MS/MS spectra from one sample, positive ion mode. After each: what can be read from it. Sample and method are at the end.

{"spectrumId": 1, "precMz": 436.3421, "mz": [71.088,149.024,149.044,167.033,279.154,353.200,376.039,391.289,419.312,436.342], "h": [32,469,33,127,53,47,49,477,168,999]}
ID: Ion formula probably C26H46NO4+. The call may need more than this one scan. Observed at 7.8 min.

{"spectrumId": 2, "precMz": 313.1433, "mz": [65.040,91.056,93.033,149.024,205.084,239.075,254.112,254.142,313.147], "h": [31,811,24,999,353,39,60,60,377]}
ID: Composition C19H21O4+; not identified further. A better scan would help confirm this. Observed at 7.8 min.

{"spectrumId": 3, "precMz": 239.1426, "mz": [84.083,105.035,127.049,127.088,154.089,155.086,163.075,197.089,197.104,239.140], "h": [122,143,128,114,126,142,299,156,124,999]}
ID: Fragments with one fitting formula: 155.086 C12H11+. Observed at 8.0 min.

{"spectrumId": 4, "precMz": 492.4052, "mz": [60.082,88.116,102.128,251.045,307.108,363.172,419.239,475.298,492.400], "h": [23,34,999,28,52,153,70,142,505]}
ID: Candidate ion formulas, none certain: C30H54NO4+ 0.20. Fragments with one fitting formula: 102.128 C6H16N+. Observed at 8.0 min.

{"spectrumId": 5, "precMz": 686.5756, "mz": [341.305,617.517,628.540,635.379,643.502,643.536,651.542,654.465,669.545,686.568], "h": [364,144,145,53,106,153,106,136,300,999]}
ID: Reads as inorganic or metal-containing ion. Estimated probability 0.65. Observed at 8.1 min.

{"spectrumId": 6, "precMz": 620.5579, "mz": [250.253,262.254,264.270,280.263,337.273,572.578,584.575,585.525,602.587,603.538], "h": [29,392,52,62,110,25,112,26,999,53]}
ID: Composition C39H74NO4+; not identified further. Some main peaks are unassigned, so the spectrum may be mixed. Observed at 8.1 min.

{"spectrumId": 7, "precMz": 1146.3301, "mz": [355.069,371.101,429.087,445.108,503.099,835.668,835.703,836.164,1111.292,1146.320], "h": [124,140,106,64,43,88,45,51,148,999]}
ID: Reads as siloxane background ion. A better scan would help confirm this. Estimated probability 0.93. Observed at 8.1 min.

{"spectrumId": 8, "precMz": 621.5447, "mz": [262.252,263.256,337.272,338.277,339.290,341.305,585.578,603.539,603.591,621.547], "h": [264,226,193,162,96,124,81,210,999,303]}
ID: Ion formula probably C39H73O5+. Some main peaks are unassigned, so the spectrum may be mixed. Observed at 8.1 min.

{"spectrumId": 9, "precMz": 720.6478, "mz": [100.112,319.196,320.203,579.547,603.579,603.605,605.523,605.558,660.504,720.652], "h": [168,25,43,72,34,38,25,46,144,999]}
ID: Ion formula probably C45H86NO5+. A better scan would help confirm this. Observed at 8.1 min.

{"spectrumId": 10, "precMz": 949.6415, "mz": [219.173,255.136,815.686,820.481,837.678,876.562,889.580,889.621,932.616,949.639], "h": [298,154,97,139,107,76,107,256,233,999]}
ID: Neutral losses: NH3 to 932.616, C2H4O2 to 889.621. Observed at 8.2 min.

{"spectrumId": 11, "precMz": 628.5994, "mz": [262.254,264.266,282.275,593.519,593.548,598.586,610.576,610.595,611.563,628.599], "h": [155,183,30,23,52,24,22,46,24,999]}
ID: Composition C42H78NO2+; not identified further. A better scan would help confirm this. Observed at 8.2 min.

{"spectrumId": 12, "precMz": 837.6812, "mz": [654.616,778.607,837.682], "h": [111,216,999], "label": ["","C44H86NNaO6P+ loss of C3H9N","C47H95N2NaO6P+ (precursor)"]}
ID: Probably SM 42:1;O2, C47H95N2O6P, as [M+Na]+. Estimated probability 0.86. Observed at 8.2 min.

{"spectrumId": 13, "precMz": 475.4146, "mz": [107.049,121.067,149.059,163.112,167.069,205.122,307.105,363.186,419.353,475.419], "h": [636,63,936,249,321,98,62,63,999,477], "label": ["C7H7O+","","C9H9O2+","C11H15O+","C9H11O3+","C13H17O2+","","","C27H47O3+ loss of C4H8","C31H55O3+ (precursor)"]}
ID: Tentatively octadecyl 3-(3-tert-butyl-4-hydroxyphenyl)propanoate, CCCCCCCCCCCCCCCCCCOC(=O)CCc1ccc(O)c(C(C)(C)C)c1 or a related isomer (C31H54O3, [M+H]+). Class: Fatty Acyls. Estimated probability 0.58. Observed at 8.2 min.
Structure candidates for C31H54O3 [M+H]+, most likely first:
- octadecyl 3-(3-tert-butyl-4-hydroxyphenyl)propanoate, CCCCCCCCCCCCCCCCCCOC(=O)CCc1ccc(O)c(C(C)(C)C)c1 (0.58)
- tetradecyl 3-(3,5-ditert-butyl-4-hydroxyphenyl)propanoate, CCCCCCCCCCCCCCOC(=O)CCc1cc(C(C)(C)C)c(O)c(C(C)(C)C)c1 (0.06)
- octadecan-2-yl 3-(3-tert-butyl-4-hydroxyphenyl)propanoate, CCCCCCCCCCCCCCCCC(C)OC(=O)CCc1ccc(O)c(C(C)(C)C)c1 (0.04)
- octadecyl 3-(2-tert-butyl-4-hydroxyphenyl)propanoate, CCCCCCCCCCCCCCCCCCOC(=O)CCc1ccc(O)cc1C(C)(C)C (0.04)
- something else (0.28)

{"spectrumId": 14, "precMz": 492.4399, "mz": [102.128,107.050,149.060,163.110,167.068,363.175,419.232,419.350,475.295,475.413], "h": [999,180,302,71,89,104,76,292,152,283], "label": ["","C7H7O+","C9H9O2+","","","","","C27H47O3+ loss of C4H11N","","C31H55O3+ loss of NH3"]}
ID: Ion formula probably C31H58NO3+. Estimated probability 0.59. Observed at 8.3 min.

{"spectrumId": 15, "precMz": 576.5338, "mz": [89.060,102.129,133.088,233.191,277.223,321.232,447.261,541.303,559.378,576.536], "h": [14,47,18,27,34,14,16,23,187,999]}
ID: Fragments with one fitting formula: 102.129 C6H16N+, 89.060 C4H9O2+. Observed at 8.3 min.

{"spectrumId": 16, "precMz": 529.4608, "mz": [147.044,165.054,203.107,219.172,221.118,235.170,259.169,277.181,473.399,529.461], "h": [132,198,81,14,207,30,241,40,113,999], "label": ["C9H7O2+","C9H9O3+","C13H15O2+","","C13H17O3+","C15H23O2+","C17H23O2+","C17H25O3+","C31H53O3+ loss of C4H8","C35H61O3+ (precursor)"]}
ID: Tentatively CCCCCCCCCCCCCCCCCCOC(=O)C=Cc1cc(C(C)(C)C)c(O)c(C(C)(C)C)c1 or a related isomer (C35H60O3, [M+H]+). Estimated probability 0.69. Observed at 8.4 min.
Structure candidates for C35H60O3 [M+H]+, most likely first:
- CCCCCCCCCCCCCCCCCCOC(=O)C=Cc1cc(C(C)(C)C)c(O)c(C(C)(C)C)c1 (0.69)
- something else (0.31)

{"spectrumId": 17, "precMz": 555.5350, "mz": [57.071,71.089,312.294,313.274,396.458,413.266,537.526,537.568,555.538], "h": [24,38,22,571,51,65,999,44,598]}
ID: Candidate ion formulas, none certain: C35H71O4+ 0.95. The first would be C35H70O4 as [M+H]+. If C35H71O4+: assigned ions: 537.526 C35H69O3+, 313.274 C19H37O3+. Neutral losses: H2O to 537.526. Observed at 8.4 min.

{"spectrumId": 18, "precMz": 766.6530, "mz": [467.374,493.388,551.506,577.521,581.543,670.614,706.555,766.657], "h": [272,417,12,252,9,11,18,999], "label": ["C28H51O5+","C30H53O5+","","C37H69O4+","","","","C46H88NO7+ (precursor)"]}
ID: Ion formula probably C46H88NO7+. Observed at 8.5 min.

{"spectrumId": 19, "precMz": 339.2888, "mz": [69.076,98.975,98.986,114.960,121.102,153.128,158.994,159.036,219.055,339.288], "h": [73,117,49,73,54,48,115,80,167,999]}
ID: Ion formula probably C21H39O3+. Possibly formed in the source. Observed at 8.5 min.

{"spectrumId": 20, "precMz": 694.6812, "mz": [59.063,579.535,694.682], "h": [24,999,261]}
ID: Reads as inorganic or metal-containing ion. A better scan would help confirm this. Estimated probability 0.77. Observed at 8.7 min.

{"spectrumId": 21, "precMz": 642.6022, "mz": [341.306,607.566,625.574,642.603], "h": [185,999,26,108], "label": ["C21H41O3+","C39H75O4+ loss of H2O + NH3","","C39H80NO5+ (precursor)"]}
ID: Ion formula probably C39H80NO5+. Observed at 8.9 min.

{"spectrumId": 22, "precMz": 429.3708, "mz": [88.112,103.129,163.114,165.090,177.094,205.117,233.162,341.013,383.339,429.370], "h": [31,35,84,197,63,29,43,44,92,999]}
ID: Composition C29H49O2+; not identified further. Observed at 8.9 min.

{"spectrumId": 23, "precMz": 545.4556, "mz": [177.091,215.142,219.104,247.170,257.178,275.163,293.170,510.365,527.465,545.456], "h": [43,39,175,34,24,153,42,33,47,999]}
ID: Ion formula probably C35H61O4+. Observed at 9.0 min.

{"spectrumId": 24, "precMz": 860.7314, "mz": [547.472,561.451,563.466,575.498,587.463,589.480,603.533,615.501,843.705,860.728], "h": [118,461,89,72,57,350,57,90,569,999], "label": ["C35H63O4+","C35H61O5+","C35H63O5+","","C37H63O5+","C37H65O5+","C39H71O4+","C39H67O5+","C53H95O7+ loss of NH3","C53H98NO7+ (precursor)"]}
ID: Ion formula probably C53H98NO7+. Observed at 9.0 min.

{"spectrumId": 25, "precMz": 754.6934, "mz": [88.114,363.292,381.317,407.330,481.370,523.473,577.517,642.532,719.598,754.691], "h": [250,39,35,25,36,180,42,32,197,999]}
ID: Composition C46H92NO6+; not identified further. A better scan would help confirm this. Observed at 9.2 min.

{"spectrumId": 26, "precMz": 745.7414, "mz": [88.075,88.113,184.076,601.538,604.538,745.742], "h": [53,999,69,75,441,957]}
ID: Fragments with one fitting formula: 88.113 C5H14N+, 88.075 C4H10NO+. Observed at 9.3 min.

{"spectrumId": 27, "precMz": 862.7470, "mz": [549.485,551.498,561.461,563.466,577.516,589.479,591.495,617.514,845.718,862.746], "h": [266,29,28,389,162,677,171,227,785,999], "label": ["C35H65O4+","","","C35H63O5+","C37H69O4+","C37H65O5+","C37H67O5+","C39H69O5+","C53H97O7+ loss of NH3","C53H100NO7+ (precursor)"]}
ID: Ion C53H100NO7+, likely [M+NH4]+ of C53H96O7; structure open. Class: Glycerolipids. Estimated probability 0.98. Observed at 9.3 min.

{"spectrumId": 28, "precMz": 890.7833, "mz": [279.233,573.484,575.500,577.516,591.497,603.535,617.512,619.527,873.750,890.778], "h": [25,29,61,409,490,28,724,31,633,999], "label": ["","C37H65O4+","C37H67O4+","C37H69O4+","C37H67O5+","","C39H69O5+","C39H71O5+","C55H101O7+ loss of NH3","C55H104NO7+ (precursor)"]}
ID: Ion formula probably C55H104NO7+. Observed at 9.6 min.

{"spectrumId": 29, "precMz": 696.5937, "mz": [199.075,241.086,297.148,353.213,511.376,567.442,581.540,623.504,679.564,696.593], "h": [137,307,355,353,184,390,100,999,275,492], "label": ["C13H11O2+","C15H13O3+","C19H21O3+","C23H29O3+","C33H51O4+","C37H59O4+","","C41H67O4+ loss of C4H11N","C45H75O4+ loss of NH3","C45H78NO4+ (precursor)"]}
ID: Ion formula probably C45H78NO4+. Estimated probability 0.77. Observed at 9.7 min.

{"spectrumId": 30, "precMz": 980.7521, "mz": [281.051,291.230,355.068,429.088,503.107,504.107,655.491,895.729,963.726,980.760], "h": [57,97,60,91,69,46,111,46,999,458], "label": ["","","","","","","","","C58H100NaO9+ loss of NH3","C58H103NNaO9+ (precursor)"]}
ID: Ion formula probably C58H103NNaO9+. Another ion of the same compound would help confirm this. Estimated probability 0.70. Observed at 9.7 min.

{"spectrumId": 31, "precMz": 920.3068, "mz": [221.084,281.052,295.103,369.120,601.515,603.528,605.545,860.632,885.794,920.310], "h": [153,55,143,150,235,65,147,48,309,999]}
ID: Reads as siloxane background ion. A better scan would help confirm this. Estimated probability 0.93. Observed at 9.8 min.

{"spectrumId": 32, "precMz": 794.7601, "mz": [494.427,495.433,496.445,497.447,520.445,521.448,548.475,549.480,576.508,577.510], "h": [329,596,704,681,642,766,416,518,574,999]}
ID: Ion formula probably C50H100NO5+. Observed at 9.9 min.

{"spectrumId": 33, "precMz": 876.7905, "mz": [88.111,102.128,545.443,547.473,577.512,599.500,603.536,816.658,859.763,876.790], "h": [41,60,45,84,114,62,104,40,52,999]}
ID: Neutral losses: NH3 to 859.763. Fragments with one fitting formula: 102.128 C6H16N+, 88.111 C5H14N+. Observed at 10.0 min.

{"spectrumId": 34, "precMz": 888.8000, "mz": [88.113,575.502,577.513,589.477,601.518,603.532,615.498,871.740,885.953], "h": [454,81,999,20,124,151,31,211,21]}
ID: Composition C56H106NO6+; not identified further. A better scan would help confirm this. Observed at 10.0 min.

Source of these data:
Organism or sample type: Homo sapiens
Material: plasma
Study: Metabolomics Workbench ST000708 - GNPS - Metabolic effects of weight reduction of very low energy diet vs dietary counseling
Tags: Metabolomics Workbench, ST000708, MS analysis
